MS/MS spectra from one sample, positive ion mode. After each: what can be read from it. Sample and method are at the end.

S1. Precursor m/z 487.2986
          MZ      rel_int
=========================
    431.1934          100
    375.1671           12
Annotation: Composition C29H44O4P+; not identified further. A better scan would help confirm this. Much of the strong signal is not assigned to this ion. Eluted at 5.3 min.

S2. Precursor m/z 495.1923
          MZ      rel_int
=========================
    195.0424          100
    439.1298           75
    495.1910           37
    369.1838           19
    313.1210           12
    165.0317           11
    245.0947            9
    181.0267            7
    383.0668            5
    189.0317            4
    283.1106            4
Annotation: Mass differences fit C4H8 to 439.1298. Tentative formulas, best first: C25H32N2NaO5S+ (100% of fragment height). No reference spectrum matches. Eluted at 4.7 min.

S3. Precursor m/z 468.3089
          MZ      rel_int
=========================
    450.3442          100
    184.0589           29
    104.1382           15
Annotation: Ion formula probably C22H47NO7P+. Much of the strong signal is not assigned to this ion. Eluted at 6.2 min.

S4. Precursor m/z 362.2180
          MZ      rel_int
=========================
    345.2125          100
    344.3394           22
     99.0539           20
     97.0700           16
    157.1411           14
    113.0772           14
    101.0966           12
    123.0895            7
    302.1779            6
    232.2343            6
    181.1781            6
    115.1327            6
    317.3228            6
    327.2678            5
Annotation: Composition C17H32NO7+; not identified further. A better scan would help confirm this. Eluted at 5.0 min.

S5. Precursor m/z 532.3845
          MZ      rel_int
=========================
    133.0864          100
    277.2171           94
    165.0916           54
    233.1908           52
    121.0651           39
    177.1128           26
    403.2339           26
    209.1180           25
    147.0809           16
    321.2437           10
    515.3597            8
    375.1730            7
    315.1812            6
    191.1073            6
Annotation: [M+NH4]+ of C28H50O8, probably CC(C)(C)CC(C)(C)c1ccc(OCCOCCOCCOCCOCCOCCOCCO)cc1. Likely class: Benzene and substituted derivatives. (p = 0.73). Eluted at 5.9 min.
Candidates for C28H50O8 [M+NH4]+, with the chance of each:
CC(C)(C)CC(C)(C)c1ccc(OCCOCCOCCOCCOCCOCCOCCO)cc1: 0.73
other: 0.27

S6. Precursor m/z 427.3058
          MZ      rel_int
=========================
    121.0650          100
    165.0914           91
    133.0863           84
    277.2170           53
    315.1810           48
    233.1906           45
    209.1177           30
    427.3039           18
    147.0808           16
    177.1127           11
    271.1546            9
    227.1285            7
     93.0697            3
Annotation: [M+H]+ of C24H42O6; best candidate, uncertain: CC(C)(C)CC(C)(C)c1ccc(OCCOCCOCCOCCOCCO)cc1. Likely class: Benzene and substituted derivatives. (p = 0.69). Eluted at 6.2 min.
Candidates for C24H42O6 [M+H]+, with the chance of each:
CC(C)(C)CC(C)(C)c1ccc(OCCOCCOCCOCCOCCO)cc1: 0.69
CCCCCC(C)(C)c1ccc(OCCOCCOCCOCCOCCO)cc1: 0.04
other: 0.27

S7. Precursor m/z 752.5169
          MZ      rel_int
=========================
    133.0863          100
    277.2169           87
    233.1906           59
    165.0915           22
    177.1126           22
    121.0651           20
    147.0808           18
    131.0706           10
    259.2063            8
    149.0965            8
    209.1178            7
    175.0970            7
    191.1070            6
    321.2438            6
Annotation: Tentatively CC(C)(C)CC(C)(C)c1ccc(OCCOCCOCCOCCOCCOCCOCCOCCOCCOCCOCCOCCO)cc1 or a related isomer (C38H70O13, [M+NH4]+). (p = 0.51). Eluted at 5.7 min.
Candidates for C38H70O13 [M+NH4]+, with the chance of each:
CC(C)(C)CC(C)(C)c1ccc(OCCOCCOCCOCCOCCOCCOCCOCCOCCOCCOCCOCCO)cc1: 0.42
CCCCCCCCc1ccc(OCCOCCOCCOCCOCCOCCOCCOCCOCCOCCOCCOCCO)cc1: 0.17
other: 0.41

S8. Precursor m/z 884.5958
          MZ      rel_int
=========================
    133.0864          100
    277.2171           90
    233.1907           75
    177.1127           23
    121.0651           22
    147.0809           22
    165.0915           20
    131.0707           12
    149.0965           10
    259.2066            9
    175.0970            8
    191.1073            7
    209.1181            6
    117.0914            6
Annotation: Ion C44H86NO16+, likely [M+NH4]+ of C44H82O16; structure open. (p = 0.72). Eluted at 5.4 min.
Candidates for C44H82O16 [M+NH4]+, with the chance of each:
CC(C)(C)CC(C)(C)c1ccc(OCCOCCOCCOCCOCCOCCOCCOCCOCCOCCOCCOCCOCCOCCOCCO)cc1: 0.42
CCCCCCCCc1ccc(OCCOCCOCCOCCOCCOCCOCCOCCOCCOCCOCCOCCOCCOCCOCCO)cc1: 0.12
other: 0.46

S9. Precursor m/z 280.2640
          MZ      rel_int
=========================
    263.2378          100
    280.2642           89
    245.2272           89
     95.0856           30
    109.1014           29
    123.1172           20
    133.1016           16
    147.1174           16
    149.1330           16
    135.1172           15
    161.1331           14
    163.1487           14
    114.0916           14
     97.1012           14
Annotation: Mass differences fit NH3 to 263.2378, H2O + NH3 to 245.2272. Ion C18H34NO+, likely [M+H]+ of C18H33NO; structure open. Likely class: Fatty Acyls. (p = 0.87). Eluted at 5.5 min.

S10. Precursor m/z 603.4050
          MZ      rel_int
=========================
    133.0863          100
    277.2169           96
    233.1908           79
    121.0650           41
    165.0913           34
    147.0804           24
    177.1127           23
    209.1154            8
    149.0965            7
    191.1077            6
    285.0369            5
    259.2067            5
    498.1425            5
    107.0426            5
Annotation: Low-mass fragments fit 149.0965 C10H13O+, 133.0863 C6H13O3+, 121.0650 C8H9O+. Possible markers: 133.0863 (polyethylene glycol unit). No formula scored well. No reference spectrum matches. Eluted at 5.9 min.

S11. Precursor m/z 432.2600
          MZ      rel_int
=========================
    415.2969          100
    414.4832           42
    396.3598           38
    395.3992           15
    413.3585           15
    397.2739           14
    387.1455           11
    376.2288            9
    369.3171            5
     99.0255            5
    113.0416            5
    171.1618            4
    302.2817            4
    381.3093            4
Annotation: Ion formula probably C21H38NO8+. A better scan would help confirm this. Much of the strong signal is not assigned to this ion. Eluted at 4.8 min.

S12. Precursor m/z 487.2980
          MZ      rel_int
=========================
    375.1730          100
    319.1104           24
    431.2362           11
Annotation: Mass differences fit C4H8 to 431.2362. [M+H]+ of C29H43O4P; best candidate, uncertain: CC(C)(C)c1cc2c(c(C(C)(C)C)c1)OP(=O)(O)Oc1c(cc(C(C)(C)C)cc1C(C)(C)C)C2. (p = 0.54). Eluted at 5.8 min.
Candidates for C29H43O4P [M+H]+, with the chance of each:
CC(C)(C)c1cc2c(c(C(C)(C)C)c1)OP(=O)(O)Oc1c(cc(C(C)(C)C)cc1C(C)(C)C)C2: 0.54
CC(C)(C)c1ccc2c(C(C)(C)C)c1Cc1c(C(C)(C)C)ccc(c1C(C)(C)C)OP(=O)(O)O2: 0.04
COP1(=O)Oc2c(cc(C(C)(C)C)cc2C(C)(C)C)-c2cc(C(C)(C)C)cc(C(C)(C)C)c2O1: 0.04
CC(C)(C)c1cc2c(c(C(C)(C)C)c1)Cc1c(cc(C(C)(C)C)cc1C(C)(C)C)OP(=O)(O)O2: 0.04
other: 0.34

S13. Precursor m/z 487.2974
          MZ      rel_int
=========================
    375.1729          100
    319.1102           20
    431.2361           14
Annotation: Mass differences fit C4H8 to 431.2361. [M+H]+ of C29H43O4P; best candidate, uncertain: CC(C)(C)c1cc2c(c(C(C)(C)C)c1)OP(=O)(O)Oc1c(cc(C(C)(C)C)cc1C(C)(C)C)C2. (p = 0.54). Eluted at 6.2 min.
Candidates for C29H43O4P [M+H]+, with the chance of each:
CC(C)(C)c1cc2c(c(C(C)(C)C)c1)OP(=O)(O)Oc1c(cc(C(C)(C)C)cc1C(C)(C)C)C2: 0.54
CC(C)(C)c1ccc2c(C(C)(C)C)c1Cc1c(C(C)(C)C)ccc(c1C(C)(C)C)OP(=O)(O)O2: 0.04
COP1(=O)Oc2c(cc(C(C)(C)C)cc2C(C)(C)C)-c2cc(C(C)(C)C)cc(C(C)(C)C)c2O1: 0.04
CC(C)(C)c1cc2c(c(C(C)(C)C)c1)Cc1c(cc(C(C)(C)C)cc1C(C)(C)C)OP(=O)(O)O2: 0.04
other: 0.34

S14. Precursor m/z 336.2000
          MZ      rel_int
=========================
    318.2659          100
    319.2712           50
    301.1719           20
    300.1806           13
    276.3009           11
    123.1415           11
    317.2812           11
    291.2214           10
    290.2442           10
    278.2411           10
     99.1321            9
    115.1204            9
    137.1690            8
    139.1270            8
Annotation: No formula scored well. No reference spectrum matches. Eluted at 4.9 min.

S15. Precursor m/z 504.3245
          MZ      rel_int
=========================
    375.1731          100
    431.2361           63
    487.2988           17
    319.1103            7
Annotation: Mass differences fit NH3 to 487.2988. Ion formula probably C29H47NO4P+. (p = 0.59). Eluted at 5.7 min.
Candidates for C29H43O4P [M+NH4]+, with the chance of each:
CC(C)(C)c1cc2c(c(C(C)(C)C)c1)OP(=O)(O)Oc1c(cc(C(C)(C)C)cc1C(C)(C)C)C2: 0.47
other: 0.53

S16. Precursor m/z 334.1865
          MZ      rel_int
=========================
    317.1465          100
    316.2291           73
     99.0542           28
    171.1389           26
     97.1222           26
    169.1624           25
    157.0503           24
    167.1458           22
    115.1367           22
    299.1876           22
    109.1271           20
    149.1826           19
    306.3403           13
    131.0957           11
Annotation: Composition C15H28NO7+; not identified further. A better scan would help confirm this. Eluted at 5.0 min.

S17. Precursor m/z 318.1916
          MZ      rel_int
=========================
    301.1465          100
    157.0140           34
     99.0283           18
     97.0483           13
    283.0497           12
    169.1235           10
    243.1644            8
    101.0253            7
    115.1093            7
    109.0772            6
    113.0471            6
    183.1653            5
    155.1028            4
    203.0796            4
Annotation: Composition C15H28NO6+; not identified further. A better scan would help confirm this. Much of the strong signal is not assigned to this ion. Eluted at 4.9 min.

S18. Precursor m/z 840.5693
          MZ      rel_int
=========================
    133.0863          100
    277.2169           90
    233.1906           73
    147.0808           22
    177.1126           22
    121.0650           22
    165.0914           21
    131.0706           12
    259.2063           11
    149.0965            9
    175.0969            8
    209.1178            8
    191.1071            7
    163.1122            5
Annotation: Ion C42H82NO15+, likely [M+NH4]+ of C42H78O15; structure open. (p = 0.90). Eluted at 5.4 min.
Candidates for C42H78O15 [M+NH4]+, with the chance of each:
Triton X-100.14, CC(C)(C)CC(C)(C)c1ccc(OCCOCCOCCOCCOCCOCCOCCOCCOCCOCCOCCOCCOCCOCCO)cc1: 0.45
CCCCCCCCc1ccc(OCCOCCOCCOCCOCCOCCOCCOCCOCCOCCOCCOCCOCCOCCO)cc1: 0.15
other: 0.40

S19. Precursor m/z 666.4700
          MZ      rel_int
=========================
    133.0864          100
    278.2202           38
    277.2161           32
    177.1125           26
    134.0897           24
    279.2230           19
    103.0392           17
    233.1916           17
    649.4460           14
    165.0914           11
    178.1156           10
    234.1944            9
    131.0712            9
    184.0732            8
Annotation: Mass differences fit NH3 to 649.4460. Ion C34H66NO11+, likely [M+NH4]+ of C34H62O11; structure open. What was isolated is the M+2 isotope of that ion. (p = 0.82). Eluted at 5.8 min.

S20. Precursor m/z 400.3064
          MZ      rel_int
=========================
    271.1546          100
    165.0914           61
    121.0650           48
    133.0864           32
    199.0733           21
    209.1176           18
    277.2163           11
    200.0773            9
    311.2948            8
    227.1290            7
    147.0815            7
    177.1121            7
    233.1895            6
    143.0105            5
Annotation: [M+NH4]+ of C22H38O5, probably Triton X-45(n=4), CC(C)(C)CC(C)(C)c1ccc(OCCOCCOCCOCCO)cc1. (p = 0.73). Eluted at 6.3 min.
Candidates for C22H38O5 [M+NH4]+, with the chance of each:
Triton X-45(n=4), CC(C)(C)CC(C)(C)c1ccc(OCCOCCOCCOCCO)cc1: 0.73
CCCCCC(C)(C)c1ccc(OCCOCCOCCOCCO)cc1: 0.04
other: 0.23

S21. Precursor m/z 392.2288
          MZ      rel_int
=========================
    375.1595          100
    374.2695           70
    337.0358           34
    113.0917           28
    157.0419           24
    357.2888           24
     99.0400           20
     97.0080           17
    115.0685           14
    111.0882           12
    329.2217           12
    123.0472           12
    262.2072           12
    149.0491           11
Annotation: Ion formula probably C18H34NO8+. A better scan would help confirm this. Much of the strong signal is not assigned to this ion. Eluted at 4.9 min.

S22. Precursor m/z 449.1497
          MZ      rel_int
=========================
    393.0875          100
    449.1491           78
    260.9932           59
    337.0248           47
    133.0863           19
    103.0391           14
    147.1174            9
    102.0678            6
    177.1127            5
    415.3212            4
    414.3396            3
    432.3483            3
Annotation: Mass differences fit C4H8 to 393.0875. Low-mass fragments fit 147.1174 C11H15+, 133.0863 C6H13O3+, 103.0391 C4H7O3+. Possible markers: 133.0863 (polyethylene glycol unit). Tentative formulas, best first: C20H25N4O6S+ (83% of fragment height). If right, neutral C20H24N4O6S, [M+H]+. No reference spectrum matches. Eluted at 5.1 min.

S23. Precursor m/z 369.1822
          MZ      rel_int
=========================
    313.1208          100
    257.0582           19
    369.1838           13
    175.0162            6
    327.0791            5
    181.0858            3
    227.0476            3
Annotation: Mass differences fit C4H8 to 313.1208. Ion formula probably C21H25N2O4+. A better scan would help confirm this. Eluted at 4.9 min.

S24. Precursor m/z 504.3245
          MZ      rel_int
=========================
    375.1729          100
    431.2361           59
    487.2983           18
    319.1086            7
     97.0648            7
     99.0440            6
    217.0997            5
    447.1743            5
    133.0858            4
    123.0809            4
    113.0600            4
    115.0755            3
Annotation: Mass differences fit NH3 to 487.2983. Ion formula probably C29H47NO4P+. (p = 0.59). Eluted at 5.3 min.
Candidates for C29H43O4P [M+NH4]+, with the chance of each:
CC(C)(C)c1cc2c(c(C(C)(C)C)c1)OP(=O)(O)Oc1c(cc(C(C)(C)C)cc1C(C)(C)C)C2: 0.47
other: 0.53

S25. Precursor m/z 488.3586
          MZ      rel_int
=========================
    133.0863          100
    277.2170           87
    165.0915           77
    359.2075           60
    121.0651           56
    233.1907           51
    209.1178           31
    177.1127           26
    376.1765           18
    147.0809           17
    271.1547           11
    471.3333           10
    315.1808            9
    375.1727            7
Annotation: [M+NH4]+ of C26H46O7, probably CC(C)(C)CC(C)(C)c1ccc(OCCOCCOCCOCCOCCOCCO)cc1. (p = 0.73). Eluted at 6.0 min.
Candidates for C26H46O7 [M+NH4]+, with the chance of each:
CC(C)(C)CC(C)(C)c1ccc(OCCOCCOCCOCCOCCOCCO)cc1: 0.73
other: 0.27

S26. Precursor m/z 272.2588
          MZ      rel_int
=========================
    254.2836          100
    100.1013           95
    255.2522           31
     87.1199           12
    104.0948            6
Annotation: Composition C16H34NO2+; not identified further. A better scan would help confirm this. Eluted at 5.5 min.

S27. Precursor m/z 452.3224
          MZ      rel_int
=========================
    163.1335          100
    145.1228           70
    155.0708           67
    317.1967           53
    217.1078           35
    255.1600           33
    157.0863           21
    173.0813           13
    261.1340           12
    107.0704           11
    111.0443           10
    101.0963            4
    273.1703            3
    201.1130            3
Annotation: [M+NH4]+ of C22H42O8, probably Bis[2-(2-butoxyethoxy)ethyl] hexandioate, CCCCOCCOCCOC(=O)CCCCC(=O)OCCOCCOCCCC. (p = 0.72). Eluted at 5.0 min.
Candidates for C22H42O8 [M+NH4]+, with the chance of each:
Bis[2-(2-butoxyethoxy)ethyl] hexandioate, CCCCOCCOCCOC(=O)CCCCC(=O)OCCOCCOCCCC: 0.72
bis[2-[2-(2-methylpropoxy)ethoxy]ethyl] hexanedioate, CC(C)COCCOCCOC(=O)CCCCC(=O)OCCOCCOCC(C)C: 0.07
bis[2-(2-butoxyethoxy)ethyl] 3-methylpentanedioate, CCCCOCCOCCOC(=O)CC(C)CC(=O)OCCOCCOCCCC: 0.03
other: 0.18

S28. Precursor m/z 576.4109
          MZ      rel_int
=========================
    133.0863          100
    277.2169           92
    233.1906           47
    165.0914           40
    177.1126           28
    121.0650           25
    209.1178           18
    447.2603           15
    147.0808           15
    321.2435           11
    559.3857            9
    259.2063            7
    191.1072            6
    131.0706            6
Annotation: [M+NH4]+ of C30H54O9; best candidate, uncertain: Anapoe-X-114, CC(C)(C)CC(C)(C)c1ccc(OCCOCCOCCOCCOCCOCCOCCOCCO)cc1. Likely class: Benzene and substituted derivatives. (p = 0.61). Eluted at 5.8 min.
Candidates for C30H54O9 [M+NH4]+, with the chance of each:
Anapoe-X-114, CC(C)(C)CC(C)(C)c1ccc(OCCOCCOCCOCCOCCOCCOCCOCCO)cc1: 0.61
other: 0.39

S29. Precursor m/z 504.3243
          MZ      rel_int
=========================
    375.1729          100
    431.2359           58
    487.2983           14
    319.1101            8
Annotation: Mass differences fit NH3 to 487.2983. Ion formula probably C29H47NO4P+. (p = 0.59). Eluted at 6.1 min.
Candidates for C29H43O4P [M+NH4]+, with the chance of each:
CC(C)(C)c1cc2c(c(C(C)(C)C)c1)OP(=O)(O)Oc1c(cc(C(C)(C)C)cc1C(C)(C)C)C2: 0.47
other: 0.53

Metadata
Species: Homo sapiens
MS platform: LTQ Velos ETD
Preparation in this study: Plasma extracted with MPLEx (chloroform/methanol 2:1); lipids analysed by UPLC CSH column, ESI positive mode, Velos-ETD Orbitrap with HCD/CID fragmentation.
Material: blood plasma
Method: LC-MS/MS lipidomics, positive mode
Title: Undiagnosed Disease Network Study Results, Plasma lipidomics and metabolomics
